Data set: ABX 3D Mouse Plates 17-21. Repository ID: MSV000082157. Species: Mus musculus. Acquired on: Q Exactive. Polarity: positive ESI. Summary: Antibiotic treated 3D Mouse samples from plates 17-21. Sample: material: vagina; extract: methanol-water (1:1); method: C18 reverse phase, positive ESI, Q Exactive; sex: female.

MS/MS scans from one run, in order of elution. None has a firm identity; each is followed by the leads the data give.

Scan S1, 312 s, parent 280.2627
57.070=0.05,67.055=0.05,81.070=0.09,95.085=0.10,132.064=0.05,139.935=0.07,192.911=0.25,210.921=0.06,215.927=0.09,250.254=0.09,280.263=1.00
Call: Low-mass fragments fit 95.085 C7H11+, 81.070 C6H9+, 67.055 C5H7+, 57.070 C4H9+. No confident formula. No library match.

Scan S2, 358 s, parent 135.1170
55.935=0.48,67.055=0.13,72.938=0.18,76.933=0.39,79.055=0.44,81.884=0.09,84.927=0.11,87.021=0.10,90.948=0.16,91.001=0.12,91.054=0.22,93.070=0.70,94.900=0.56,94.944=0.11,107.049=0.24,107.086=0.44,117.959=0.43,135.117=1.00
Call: Losses from the precursor: C2H4 to 107.086, C3H6 to 93.070, C4H8 to 79.055, C5H8 to 67.055. The ion is C10H15+.

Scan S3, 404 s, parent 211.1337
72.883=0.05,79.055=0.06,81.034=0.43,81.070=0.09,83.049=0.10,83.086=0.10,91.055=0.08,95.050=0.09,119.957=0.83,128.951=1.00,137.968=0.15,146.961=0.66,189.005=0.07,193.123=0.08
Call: Likely formula C12H18O3 ([M+H]+, ion C12H19O3+). Some main peaks are unassigned, so the spectrum may be mixed.

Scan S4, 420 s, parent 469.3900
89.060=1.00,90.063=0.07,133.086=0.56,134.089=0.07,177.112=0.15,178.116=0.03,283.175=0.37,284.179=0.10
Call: Low-mass fragments fit 133.086 C6H13O3+, 89.060 C4H9O2+. Commonly read as 133.086 (polyethylene glycol unit), 89.060 (polyethylene glycol unit), though other structures fit. No confident formula. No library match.

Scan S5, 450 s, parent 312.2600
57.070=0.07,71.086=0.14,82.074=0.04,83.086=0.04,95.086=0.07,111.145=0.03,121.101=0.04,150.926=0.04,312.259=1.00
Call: Low-mass fragments fit 95.086 C7H11+, 83.086 C6H11+, 71.086 C5H11+, 57.070 C4H9+. No confident formula. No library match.

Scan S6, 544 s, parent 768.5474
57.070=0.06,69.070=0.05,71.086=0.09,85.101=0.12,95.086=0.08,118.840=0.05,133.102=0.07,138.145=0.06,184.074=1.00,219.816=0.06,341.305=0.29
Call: Low-mass fragments fit 133.102 C10H13+, 95.086 C7H11+, 85.101 C6H13+, 71.086 C5H11+, 69.070 C5H9+, 57.070 C4H9+. No confident formula. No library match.

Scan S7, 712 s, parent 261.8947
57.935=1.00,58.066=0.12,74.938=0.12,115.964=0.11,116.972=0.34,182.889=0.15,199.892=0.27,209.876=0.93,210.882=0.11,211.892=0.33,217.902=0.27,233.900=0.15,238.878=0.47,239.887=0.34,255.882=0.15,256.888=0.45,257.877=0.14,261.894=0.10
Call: Likely inorganic or metal-containing ion.
